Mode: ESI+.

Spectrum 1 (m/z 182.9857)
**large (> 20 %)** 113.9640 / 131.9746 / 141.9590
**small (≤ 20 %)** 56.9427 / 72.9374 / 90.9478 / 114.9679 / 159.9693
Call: Likely inorganic or metal-containing ion. Eluted at 100 s.

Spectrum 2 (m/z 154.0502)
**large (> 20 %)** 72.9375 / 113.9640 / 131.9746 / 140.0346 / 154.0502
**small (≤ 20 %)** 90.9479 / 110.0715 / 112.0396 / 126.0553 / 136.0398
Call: Likely formula C7H7NO3 ([M+H]+, ion C7H8NO3+). Much of the strong signal is not assigned to this ion. Eluted at 101 s.

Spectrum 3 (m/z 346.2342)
**large (> 20 %)** 86.0966 [C5H12N+] / 199.1810 [C11H23N2O+]
**small (≤ 20 %)** 70.0655 [C4H8N+] / 72.0812 [C4H10N+] / 80.9481 / 84.0808 [C5H10N+] / 116.0709 [C5H10NO2+] / 188.0916 [C8H14NO4+] / 215.1392 [C10H19N2O3+] / 227.1759 [C12H23N2O2+]
Call: [M+H]+ of C16H31N3O5; a weak lead is Leu-Leu-Thr, CC(C)CC(N)C(=O)NC(CC(C)C)C(=O)NC(C(=O)O)C(C)O or something close to it. Eluted at 101 s.

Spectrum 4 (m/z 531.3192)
**large (> 20 %)** 222.1127 [C12H16NO3+ from *CCCNC(=O)CCc1ccc(O)c(O)c1] / 293.1861 [C16H25N2O3+ from *CCCCNCCCNC(=O)CCc1ccc(O)c(O)c1]
**small (≤ 20 %)** 70.0654 [C4H8N+] / 91.8903 / 165.0548 [C9H9O3+ from *C(=O)CCc1ccc(O)c(O)c1] / 185.0479 / 290.9717 / 294.1893 / 431.2422 / 531.3180 [C28H43N4O6+ precursor]
Call: Likely Kukoamine A, O=C(CCc1ccc(O)c(O)c1)NCCCNCCCCNCCCNC(=O)CCc1ccc(O)c(O)c1 (C28H42N4O6, [M+H]+). Eluted at 102 s.
Chance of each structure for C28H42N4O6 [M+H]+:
  Kukoamine A, O=C(CCc1ccc(O)c(O)c1)NCCCNCCCCNCCCNC(=O)CCc1ccc(O)c(O)c1, p=0.79
  Kukoamine B, NCCCN(CCCCNCCCNC(=O)CCc1ccc(O)c(O)c1)C(=O)CCc1ccc(O)c(O)c1, p=0.14
  something else, p=0.07

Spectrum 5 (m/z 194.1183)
**large (> 20 %)** 89.0598 / 133.0866 / 135.0445 [C8H7O2+ (C3H9N lost)] / 138.0669 [C8H10O2+•] / 149.0603 [C9H9O2+ (C2H7N lost)] / 172.9781 / 194.1182 [C11H16NO2+ precursor]
**small (≤ 20 %)** 123.0919 / 142.9789 / 170.9736
Call: Best ion formula, uncertain: C11H16NO2+. Eluted at 103 s.

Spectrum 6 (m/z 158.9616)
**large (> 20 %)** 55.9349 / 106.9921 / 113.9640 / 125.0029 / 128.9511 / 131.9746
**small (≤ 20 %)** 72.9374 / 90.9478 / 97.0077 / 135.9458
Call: Likely inorganic or metal-containing ion. Eluted at 106 s.

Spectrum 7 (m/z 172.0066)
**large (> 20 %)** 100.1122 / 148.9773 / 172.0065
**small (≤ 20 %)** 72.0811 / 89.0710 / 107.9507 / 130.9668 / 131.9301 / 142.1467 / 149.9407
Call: Formula: undetermined. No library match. Eluted at 107 s.

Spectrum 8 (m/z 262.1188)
**large (> 20 %)** 56.0500 [C3H6N+] / 104.0530 / 132.0812 [C9H10N+] / 188.0711 [C11H10NO2+ (C2H6N2O lost)] / 205.0977 [C11H13N2O2+ (C2H3NO lost)] / 216.1135 [C12H14N3O+ (CH2O2 lost)]
**small (≤ 20 %)** 85.0398 [C3H5N2O+] / 130.0654 [C9H8N+] / 146.0603 [C9H8NO+] / 189.0745
Call: Likely Glycyl-tryptophan, NCC(=O)NC(Cc1c[nH]c2ccccc12)C(=O)O or a close isomer (C13H15N3O3, [M+H]+). Eluted at 108 s.
Chance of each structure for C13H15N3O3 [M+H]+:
  Glycyl-tryptophan, NCC(=O)NC(Cc1c[nH]c2ccccc12)C(=O)O, p=0.72
  something else, p=0.28

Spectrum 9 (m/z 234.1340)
**large (> 20 %)** 86.0966 [C5H12N+] / 104.0707 [C4H10NO2+] / 146.1180 [C7H16NO2+ (C3H4O3 lost)]
**small (≤ 20 %)** 60.0449 [C2H6NO+] / 84.0810 [C5H10N+] / 173.1288 / 184.0972 [C9H14NO3+ (CH6O2 lost)] / 202.1080 [C9H16NO4+ (CH4O lost)] / 216.1230 [C10H18NO4+ (H2O lost)] / 234.1340 [C10H20NO5+ precursor]
Call: [M+H]+ of C10H19NO5; best candidate, uncertain: Methyl pantothenate, COC(=O)CCNC(=O)C(O)C(C)(C)CO. Likely class: Carboxylic acids and derivatives. Eluted at 108 s.
Chance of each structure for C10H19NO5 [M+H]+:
  Methyl pantothenate, COC(=O)CCNC(=O)C(O)C(C)(C)CO, p=0.59
  something else, p=0.41

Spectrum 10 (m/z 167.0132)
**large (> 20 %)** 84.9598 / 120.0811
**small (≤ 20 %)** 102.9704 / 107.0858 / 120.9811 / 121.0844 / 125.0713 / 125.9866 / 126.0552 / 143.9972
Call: Probably not a sample metabolite as such: calcium adduct ion, CaC5H7N2O2+. This scan alone may not settle the call. Eluted at 108 s.

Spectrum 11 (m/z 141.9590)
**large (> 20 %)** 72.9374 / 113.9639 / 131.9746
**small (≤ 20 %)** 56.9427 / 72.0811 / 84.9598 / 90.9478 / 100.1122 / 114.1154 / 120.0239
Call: Likely inorganic or metal-containing ion. Eluted at 109 s.

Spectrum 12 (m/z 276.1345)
**large (> 20 %)** 188.0711 [C11H10NO2+ (C3H8N2O lost)] / 205.0976 [C11H13N2O2+ (C3H5NO lost)]
**small (≤ 20 %)** 86.0966 [C5H12N+] / 99.0554 [C4H7N2O+] / 131.0690 / 146.0607 [C9H8NO+] / 189.0746 / 211.9768 / 230.1289 [C13H16N3O+ (CH2O2 lost)] / 276.1350 [C14H18N3O3+ precursor]
Call: Likely Alanyl-tryptophan, CC(N)C(=O)NC(Cc1c[nH]c2ccccc12)C(=O)O or a close isomer (C14H17N3O3, [M+H]+). Likely class: Carboxylic acids and derivatives. Eluted at 112 s.
Chance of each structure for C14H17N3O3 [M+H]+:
  Alanyl-tryptophan, CC(N)C(=O)NC(Cc1c[nH]c2ccccc12)C(=O)O, p=0.73
  something else, p=0.27

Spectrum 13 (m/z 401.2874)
**large (> 20 %)** 70.0655 [C4H8N+] / 86.0966 [C5H12N+] / 215.1394 [C10H19N2O3+] / 229.1550 [C11H21N2O3+] / 288.2033 [C12H26N5O3+] / 401.2874 [C18H37N6O4+ precursor]
**small (≤ 20 %)** 72.0811 [C4H10N+] / 112.0872 [C5H10N3+] / 225.1713 [C11H21N4O+] / 384.2605 [C18H34N5O4+ (NH3 lost)]
Call: [M+H]+ of C18H36N6O4; a weak lead is Leu-Arg-Ile, CCC(C)C(NC(=O)C(CCCN=C(N)N)NC(=O)C(N)CC(C)C)C(=O)O or something close to it. Likely class: Polypeptides. Eluted at 113 s.

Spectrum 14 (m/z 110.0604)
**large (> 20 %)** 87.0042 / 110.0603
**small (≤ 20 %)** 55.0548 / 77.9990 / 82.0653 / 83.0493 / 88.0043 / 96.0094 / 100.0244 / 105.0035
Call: Ion formula C6H8NO+; adduct and structure open. This scan alone may not settle the call. Much of the strong signal is not assigned to this ion. Eluted at 113 s.

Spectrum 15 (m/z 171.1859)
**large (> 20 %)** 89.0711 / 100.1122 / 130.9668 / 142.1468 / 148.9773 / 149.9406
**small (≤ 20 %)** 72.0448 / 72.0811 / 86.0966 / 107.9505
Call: Ion formula C10H23N2+; adduct and structure open. This scan alone may not settle the call. Much of the strong signal is not assigned to this ion. Eluted at 114 s.

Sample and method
Organism or sample type: Homo sapiens
Mass spectrometer: Q Exactive
Study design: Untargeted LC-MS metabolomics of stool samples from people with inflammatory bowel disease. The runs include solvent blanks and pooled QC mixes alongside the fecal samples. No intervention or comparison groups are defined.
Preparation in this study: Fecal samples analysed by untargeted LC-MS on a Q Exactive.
Sample metadata: material: feces; clinical group: inflammatory bowel disease
Title: IBD Stool Samples Metabolomics
Tags: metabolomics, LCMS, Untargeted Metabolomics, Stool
